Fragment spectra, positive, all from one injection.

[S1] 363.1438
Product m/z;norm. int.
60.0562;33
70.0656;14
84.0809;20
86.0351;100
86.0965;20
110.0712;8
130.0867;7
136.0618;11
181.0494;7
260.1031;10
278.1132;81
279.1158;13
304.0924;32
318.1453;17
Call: Low-mass fragments fit 130.0867 C6H12NO2+, 110.0712 C5H8N3+, 86.0965 C5H12N+, 84.0809 C5H10N+, 70.0656 C4H8N+. Commonly read as 86.0965 (leucine or isoleucine immonium), 84.0809 (lysine or pipecolate immonium), though other structures fit. It comes off at 36 s.

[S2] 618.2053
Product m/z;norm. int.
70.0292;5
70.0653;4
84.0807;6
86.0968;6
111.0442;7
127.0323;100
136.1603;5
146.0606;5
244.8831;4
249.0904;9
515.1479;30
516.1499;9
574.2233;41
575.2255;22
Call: Low-mass fragments fit 111.0442 C6H7O2+, 86.0968 C5H12N+, 84.0807 C5H10N+. It comes off at 35 s.

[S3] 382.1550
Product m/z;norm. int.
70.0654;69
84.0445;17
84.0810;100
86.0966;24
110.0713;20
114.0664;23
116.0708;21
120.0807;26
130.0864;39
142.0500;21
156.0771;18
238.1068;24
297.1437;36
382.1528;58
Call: Low-mass fragments fit 142.0500 C6H8NO3+, 130.0864 C6H12NO2+, 120.0807 C8H10N+, 116.0708 C5H10NO2+, 86.0966 C5H12N+, 84.0810 C5H10N+, 84.0445 C4H6NO+, 70.0654 C4H8N+. Commonly read as 120.0807 (phenylalanine immonium), 86.0966 (leucine or isoleucine immonium), 84.0810 (lysine or pipecolate immonium), though other structures fit. It comes off at 32 s.

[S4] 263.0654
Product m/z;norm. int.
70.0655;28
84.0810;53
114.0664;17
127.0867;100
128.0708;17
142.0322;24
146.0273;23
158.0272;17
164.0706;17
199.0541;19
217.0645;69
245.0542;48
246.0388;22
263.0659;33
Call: Losses from the precursor: NH3 to 246.0388, H2O to 245.0542. Low-mass fragments fit 128.0708 C6H10NO2+, 127.0867 C6H11N2O+, 84.0810 C5H10N+, 70.0655 C4H8N+. Commonly read as 84.0810 (lysine or pipecolate immonium), 70.0655 (proline immonium), though other structures fit. It comes off at 27 s.

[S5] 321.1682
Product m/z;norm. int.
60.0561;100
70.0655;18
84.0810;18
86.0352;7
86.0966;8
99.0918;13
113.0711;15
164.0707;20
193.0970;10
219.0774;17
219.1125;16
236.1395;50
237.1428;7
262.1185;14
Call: Low-mass fragments fit 113.0711 C5H9N2O+, 99.0918 C5H11N2+, 86.0966 C5H12N+, 84.0810 C5H10N+, 70.0655 C4H8N+. Commonly read as 84.0810 (lysine or pipecolate immonium), 70.0655 (proline immonium), though other structures fit. It comes off at 32 s.

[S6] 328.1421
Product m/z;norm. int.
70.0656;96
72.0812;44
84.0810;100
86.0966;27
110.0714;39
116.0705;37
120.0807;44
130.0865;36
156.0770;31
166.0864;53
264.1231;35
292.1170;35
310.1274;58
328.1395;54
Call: Low-mass fragments fit 130.0865 C6H12NO2+, 120.0807 C8H10N+, 116.0705 C5H10NO2+, 86.0966 C5H12N+, 84.0810 C5H10N+, 72.0812 C4H10N+, 70.0656 C4H8N+. Commonly read as 120.0807 (phenylalanine immonium), 86.0966 (leucine or isoleucine immonium), 84.0810 (lysine or pipecolate immonium), though other structures fit. It comes off at 31 s.

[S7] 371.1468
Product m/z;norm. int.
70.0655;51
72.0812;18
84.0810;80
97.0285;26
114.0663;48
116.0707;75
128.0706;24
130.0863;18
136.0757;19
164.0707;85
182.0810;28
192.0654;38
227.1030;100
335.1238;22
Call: Best ion formula, uncertain: C16H23N2O8+. Confidence 0.50. It comes off at 30 s.
Annotated peaks: 70.0655 C4H8N+; 72.0812 C4H10N+; 84.0810 C5H10N+; 97.0285 C5H5O2+; 116.0707 C5H10NO2+; 128.0706 C6H10NO2+; 130.0863 C6H12NO2+; 136.0757 C8H10NO+; 164.0707 C9H10NO2+; 182.0810 C9H12NO3+; 192.0654 C10H10NO3+; 227.1030 C10H15N2O4+; 335.1238 C16H19N2O6+ loss of 2 H2O

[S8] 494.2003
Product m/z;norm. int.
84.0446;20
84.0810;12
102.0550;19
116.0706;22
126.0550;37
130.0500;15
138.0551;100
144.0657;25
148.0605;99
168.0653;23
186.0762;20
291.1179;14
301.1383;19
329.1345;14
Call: Tentatively CC(=O)NC1C(O)OC(CO)C(O)C1OC(C)C(=O)NC(C)C(=O)NC(CCC(=O)O)C(=O)O or a related isomer (C19H31N3O12, [M+H]+). Confidence 0.58. It comes off at 27 s.
Annotated peaks: 84.0446 C4H6NO+; 84.0810 C5H10N+; 102.0550 C4H8NO2+; 116.0706 C5H10NO2+; 126.0550 C6H8NO2+; 130.0500 C5H8NO3+; 138.0551 C7H8NO2+; 144.0657 C6H10NO3+; 148.0605 C5H10NO4+; 168.0653 C8H10NO3+; 186.0762 C8H12NO4+; 291.1179 C11H19N2O7+; 301.1383 C13H21N2O6+; 329.1345 C14H21N2O7+
Structure candidates for C19H31N3O12 [M+H]+, most likely first: 0.58 CC(=O)NC1C(O)OC(CO)C(O)C1OC(C)C(=O)NC(C)C(=O)NC(CCC(=O)O)C(=O)O; 0.42 something else

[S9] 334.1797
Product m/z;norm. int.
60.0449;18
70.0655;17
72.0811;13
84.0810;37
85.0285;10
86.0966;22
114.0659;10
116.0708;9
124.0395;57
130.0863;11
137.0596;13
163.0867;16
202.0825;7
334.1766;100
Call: Best ion formula, uncertain: C13H25N4O6+. What was isolated is the M+1 isotope of that ion. Confidence 0.54. It comes off at 34 s.

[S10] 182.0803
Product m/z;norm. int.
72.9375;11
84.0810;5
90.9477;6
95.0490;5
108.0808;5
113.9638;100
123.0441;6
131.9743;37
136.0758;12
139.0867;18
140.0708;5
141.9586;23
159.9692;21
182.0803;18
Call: Best ion formula, uncertain: C9H12NO3+. A better scan would help confirm this. Much of the strong signal is not assigned to this ion. It comes off at 35 s.

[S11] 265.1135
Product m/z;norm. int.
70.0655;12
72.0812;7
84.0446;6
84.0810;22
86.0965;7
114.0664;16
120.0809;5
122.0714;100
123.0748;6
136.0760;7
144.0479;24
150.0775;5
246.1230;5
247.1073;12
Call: Low-mass fragments fit 136.0760 C8H10NO+, 86.0965 C5H12N+, 84.0810 C5H10N+, 84.0446 C4H6NO+, 72.0812 C4H10N+, 70.0655 C4H8N+. Commonly read as 84.0810 (lysine or pipecolate immonium), though other structures fit. It comes off at 31 s.

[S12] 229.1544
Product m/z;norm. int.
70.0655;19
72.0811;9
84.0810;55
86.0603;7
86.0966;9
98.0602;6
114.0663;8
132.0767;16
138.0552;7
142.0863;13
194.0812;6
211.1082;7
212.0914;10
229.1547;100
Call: Best ion formula, uncertain: C11H21N2O3+. Confidence 0.68. It comes off at 28 s.
Annotated peaks: 70.0655 C4H8N+; 72.0811 C4H10N+; 84.0810 C5H10N+; 86.0603 C4H8NO+; 86.0966 C5H12N+; 98.0602 C5H8NO+; 142.0863 C7H12NO2+ loss of C4H9NO; 229.1547 precursor

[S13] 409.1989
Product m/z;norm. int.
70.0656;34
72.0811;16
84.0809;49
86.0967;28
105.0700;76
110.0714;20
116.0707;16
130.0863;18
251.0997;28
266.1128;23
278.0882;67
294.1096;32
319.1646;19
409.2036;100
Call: Low-mass fragments fit 116.0707 C5H10NO2+, 105.0700 C8H9+, 86.0967 C5H12N+, 84.0809 C5H10N+, 72.0811 C4H10N+, 70.0656 C4H8N+. Commonly read as 86.0967 (leucine or isoleucine immonium), 84.0809 (lysine or pipecolate immonium), 70.0656 (proline immonium), though other structures fit. It comes off at 33 s.

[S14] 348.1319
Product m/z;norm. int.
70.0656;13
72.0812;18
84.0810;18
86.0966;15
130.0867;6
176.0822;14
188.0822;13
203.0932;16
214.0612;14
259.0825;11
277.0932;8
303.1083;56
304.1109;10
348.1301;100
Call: Low-mass fragments fit 130.0867 C6H12NO2+, 86.0966 C5H12N+, 84.0810 C5H10N+, 72.0812 C4H10N+, 70.0656 C4H8N+. Commonly read as 86.0966 (leucine or isoleucine immonium), 84.0810 (lysine or pipecolate immonium), 70.0656 (proline immonium), though other structures fit. It comes off at 27 s.

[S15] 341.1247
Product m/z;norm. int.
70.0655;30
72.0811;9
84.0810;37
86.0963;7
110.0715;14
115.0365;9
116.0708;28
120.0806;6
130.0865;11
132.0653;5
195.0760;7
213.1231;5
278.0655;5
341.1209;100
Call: Low-mass fragments fit 132.0653 C5H10NO3+, 130.0865 C6H12NO2+, 120.0806 C8H10N+, 116.0708 C5H10NO2+, 86.0963 C5H12N+, 84.0810 C5H10N+, 72.0811 C4H10N+, 70.0655 C4H8N+. Commonly read as 120.0806 (phenylalanine immonium), 86.0963 (leucine or isoleucine immonium), 84.0810 (lysine or pipecolate immonium), though other structures fit. Formula candidates: C17H17N4O4+ (84% of fragment height). It comes off at 33 s.

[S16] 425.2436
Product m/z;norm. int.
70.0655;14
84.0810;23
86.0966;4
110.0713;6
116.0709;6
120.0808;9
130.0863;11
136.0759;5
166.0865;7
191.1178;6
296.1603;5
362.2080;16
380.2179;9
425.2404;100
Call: Low-mass fragments fit 136.0759 C8H10NO+, 120.0808 C8H10N+, 116.0709 C5H10NO2+, 86.0966 C5H12N+, 84.0810 C5H10N+, 70.0655 C4H8N+. Commonly read as 136.0759 (tyrosine immonium), 120.0808 (phenylalanine immonium), 86.0966 (leucine or isoleucine immonium), though other structures fit. It comes off at 32 s.

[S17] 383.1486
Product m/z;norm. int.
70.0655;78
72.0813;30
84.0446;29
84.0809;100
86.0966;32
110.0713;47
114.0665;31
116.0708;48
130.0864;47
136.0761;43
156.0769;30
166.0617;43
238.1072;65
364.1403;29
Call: Ion C14H27N2O8S+, likely [M+H]+ of C14H26N2O8S; structure open. A better scan would help confirm this. Confidence 0.72. It comes off at 30 s.
Annotated peaks: 70.0655 C4H8N+; 72.0813 C4H10N+; 84.0446 C4H6NO+; 84.0809 C5H10N+; 86.0966 C5H12N+; 116.0708 C5H10NO2+; 130.0864 C6H12NO2+; 136.0761 C8H10NO+; 166.0617 C9H10O3+•; 238.1072 C12H16NO4+
Structure candidates for C14H26N2O8S [M+H]+, most likely first: 0.11 CSCCC(NCC(=O)C(O)C(O)C(O)CO)C(=O)NC(C)C(=O)O (in silico); 0.89 something else

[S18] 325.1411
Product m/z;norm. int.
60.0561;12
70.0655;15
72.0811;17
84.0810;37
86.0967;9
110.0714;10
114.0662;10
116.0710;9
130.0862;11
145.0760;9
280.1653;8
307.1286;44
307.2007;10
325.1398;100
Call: Ion C15H21N2O6+, likely [M+H]+ of C15H20N2O6; structure open. A better scan would help confirm this. Confidence 0.75. It comes off at 30 s.
Annotated peaks: 70.0655 C4H8N+; 72.0811 C4H10N+; 84.0810 C5H10N+; 86.0967 C5H12N+; 116.0710 C5H10NO2+; 130.0862 C6H12NO2+; 145.0760 C9H9N2+; 307.1286 C15H19N2O5+ loss of H2O; 325.1398 precursor

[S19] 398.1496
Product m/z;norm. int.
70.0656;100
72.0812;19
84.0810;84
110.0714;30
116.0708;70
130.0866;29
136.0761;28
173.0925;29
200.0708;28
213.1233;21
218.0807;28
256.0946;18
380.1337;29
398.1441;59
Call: Low-mass fragments fit 136.0761 C8H10NO+, 130.0866 C6H12NO2+, 116.0708 C5H10NO2+, 84.0810 C5H10N+, 72.0812 C4H10N+, 70.0656 C4H8N+. Commonly read as 136.0761 (tyrosine immonium), 84.0810 (lysine or pipecolate immonium), 70.0656 (proline immonium), though other structures fit. Formula candidates: C24H20N3O3+ (91% of fragment height). It comes off at 29 s.

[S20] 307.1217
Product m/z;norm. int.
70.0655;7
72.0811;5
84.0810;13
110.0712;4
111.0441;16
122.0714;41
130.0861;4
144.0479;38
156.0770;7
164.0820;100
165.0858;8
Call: Ion C14H19N4O2S+, likely [M]+ of C14H19N4O2S; structure open. Confidence 0.90. It comes off at 26 s.
Annotated peaks: 70.0655 C4H8N+; 72.0811 C4H10N+; 84.0810 C5H10N+; 110.0712 C5H8N3+; 111.0441 C6H7O2+; 122.0714 C6H8N3+; 130.0861 C6H12NO2+; 144.0479 C6H10NOS+; 156.0770 C6H10N3O2+; 164.0820 C8H10N3O+
Structure candidates for C14H19N4O2S [M]+, most likely first: 0.20 CC(=O)Nc1nc(C)ncc1C[n+]1csc(CCO)c1C (in silico); 0.07 CC(=O)OCCc1sc[n+](Cc2cnc(C)nc2N)c1C; 0.73 something else

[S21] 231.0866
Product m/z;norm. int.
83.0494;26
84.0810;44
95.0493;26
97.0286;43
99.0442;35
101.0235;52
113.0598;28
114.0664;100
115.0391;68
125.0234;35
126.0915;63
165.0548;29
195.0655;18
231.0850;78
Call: Losses from the precursor: 2 H2O to 195.0655, C5H8O4 to 99.0442. Low-mass fragments fit 126.0915 C7H12NO+, 125.0234 C6H5O3+, 115.0391 C5H7O3+, 113.0598 C6H9O2+, 101.0235 C4H5O3+, 99.0442 C5H7O2+, 97.0286 C5H5O2+, 95.0493 C6H7O+, 84.0810 C5H10N+, 83.0494 C5H7O+. Commonly read as 84.0810 (lysine or pipecolate immonium), though other structures fit. It comes off at 33 s.

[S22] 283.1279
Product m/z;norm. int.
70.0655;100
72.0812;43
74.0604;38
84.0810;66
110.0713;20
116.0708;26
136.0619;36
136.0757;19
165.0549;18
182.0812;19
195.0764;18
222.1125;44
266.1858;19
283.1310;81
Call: Low-mass fragments fit 116.0708 C5H10NO2+, 110.0713 C5H8N3+, 84.0810 C5H10N+, 74.0604 C3H8NO+, 72.0812 C4H10N+, 70.0655 C4H8N+. Commonly read as 110.0713 (histidine immonium), 84.0810 (lysine or pipecolate immonium), 70.0655 (proline immonium), though other structures fit. It comes off at 29 s.

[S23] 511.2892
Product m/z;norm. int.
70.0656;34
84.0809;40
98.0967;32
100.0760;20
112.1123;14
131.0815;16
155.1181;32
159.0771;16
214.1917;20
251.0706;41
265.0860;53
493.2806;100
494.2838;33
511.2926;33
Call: Ion C28H39N4O5+, likely [M+H]+ of C28H38N4O5; structure open. Confidence 0.88. It comes off at 33 s.
Annotated peaks: 70.0656 C4H8N+; 84.0809 C5H10N+; 98.0967 C6H12N+; 100.0760 C5H10NO+; 112.1123 C7H14N+; 131.0815 C5H11N2O2+; 155.1181 C8H15N2O+; 159.0771 C6H11N2O3+; 214.1917 C11H24N3O+; 251.0706 C16H11O3+; 265.0860 C17H13O3+; 493.2806 C28H37N4O4+ loss of H2O; 511.2926 precursor

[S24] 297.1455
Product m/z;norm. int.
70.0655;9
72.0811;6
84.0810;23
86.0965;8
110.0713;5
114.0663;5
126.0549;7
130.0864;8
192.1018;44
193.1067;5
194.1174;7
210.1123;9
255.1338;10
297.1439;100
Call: Ion C14H21N2O5+, likely [M+H]+ of C14H20N2O5; structure open. Likely class: Carboxylic acids and derivatives. A better scan would help confirm this. Confidence 0.85. It comes off at 32 s.
Annotated peaks: 70.0655 C4H8N+; 72.0811 C4H10N+; 84.0810 C5H10N+; 86.0965 C5H12N+; 126.0549 C6H8NO2+; 130.0864 C6H12NO2+; 192.1018 C11H14NO2+; 194.1174 C11H16NO2+; 210.1123 C11H16NO3+ loss of C3H5NO2; 255.1338 C12H19N2O4+ loss of C2H2O; 297.1439 precursor
Structure candidates for C14H20N2O5 [M+H]+, most likely first: 0.06 CC(=O)NC(CCCCn1cc(O)c(=O)cc1C)C(=O)O (in silico); 0.04 CC(=O)NC(CCCCn1ccc(=O)c(O)c1C)C(=O)O (in silico); 0.03 CC(=O)NC(CCCCNCC(=O)c1ccco1)C(=O)O (in silico); 0.87 something else

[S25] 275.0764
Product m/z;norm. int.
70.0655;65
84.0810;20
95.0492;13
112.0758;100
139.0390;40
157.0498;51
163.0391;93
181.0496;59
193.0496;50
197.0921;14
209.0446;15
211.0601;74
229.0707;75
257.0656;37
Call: Ion C10H12N4NaO4+, likely [M+Na]+ of C10H12N4O4; structure open. A better scan would help confirm this. Confidence 0.75. It comes off at 27 s.
Annotated peaks: 70.0655 C4H8N+; 84.0810 C5H10N+; 95.0492 C6H7O+; 112.0758 C6H10NO+; 139.0390 C7H7O3+; 157.0498 C7H9O4+; 211.0601 C9H8N4NaO+ loss of CH2O2 + H2O; 229.0707 C9H10N4NaO2+ loss of CH2O2; 257.0656 C10H10N4NaO3+ loss of H2O
Structure candidates for C10H12N4O4 [M+Na]+, most likely first: 0.20 Deoxyinosine, O=c1[nH]cnc2c1ncn2C1CC(O)C(CO)O1; 0.80 something else

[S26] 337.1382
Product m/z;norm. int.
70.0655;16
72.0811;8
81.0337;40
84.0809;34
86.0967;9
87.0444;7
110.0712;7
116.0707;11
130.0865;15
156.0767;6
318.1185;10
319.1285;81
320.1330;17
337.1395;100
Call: Best ion formula, uncertain: C16H21N2O6+. A better scan would help confirm this. Confidence 0.61. It comes off at 26 s.
Annotated peaks: 70.0655 C4H8N+; 72.0811 C4H10N+; 81.0337 C5H5O+; 84.0809 C5H10N+; 86.0967 C5H12N+; 87.0444 C4H7O2+; 116.0707 C5H10NO2+; 130.0865 C6H12NO2+; 319.1285 C16H19N2O5+ loss of H2O; 337.1395 precursor

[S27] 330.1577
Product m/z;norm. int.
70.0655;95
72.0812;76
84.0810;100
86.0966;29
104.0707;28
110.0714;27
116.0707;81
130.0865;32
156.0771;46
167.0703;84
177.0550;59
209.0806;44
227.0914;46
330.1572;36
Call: Low-mass fragments fit 130.0865 C6H12NO2+, 116.0707 C5H10NO2+, 104.0707 C4H10NO2+, 86.0966 C5H12N+, 84.0810 C5H10N+, 72.0812 C4H10N+, 70.0655 C4H8N+. Commonly read as 86.0966 (leucine or isoleucine immonium), 84.0810 (lysine or pipecolate immonium), 70.0655 (proline immonium), though other structures fit. Formula candidates: C14H25N3O4P+ (91% of fragment height). It comes off at 28 s.

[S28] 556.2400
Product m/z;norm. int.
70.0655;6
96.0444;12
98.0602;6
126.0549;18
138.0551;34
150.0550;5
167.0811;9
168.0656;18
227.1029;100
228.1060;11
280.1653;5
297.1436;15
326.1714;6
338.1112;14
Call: Low-mass fragments fit 138.0551 C7H8NO2+, 98.0602 C5H8NO+, 70.0655 C4H8N+. It comes off at 31 s.

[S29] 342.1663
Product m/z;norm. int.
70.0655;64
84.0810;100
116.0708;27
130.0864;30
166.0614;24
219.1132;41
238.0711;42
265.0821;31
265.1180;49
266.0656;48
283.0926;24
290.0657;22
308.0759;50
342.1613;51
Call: Reads as metal adduct ion. Confidence 0.58. It comes off at 26 s.

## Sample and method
Source: Mus musculus
Acquired on: Q Exactive
Study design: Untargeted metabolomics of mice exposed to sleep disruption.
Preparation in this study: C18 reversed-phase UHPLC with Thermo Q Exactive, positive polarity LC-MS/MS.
Treatment: sleep disruption (group not specified)
Strain: C57BL/6N
Method: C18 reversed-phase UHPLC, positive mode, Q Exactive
Title: ONR MouseStudy
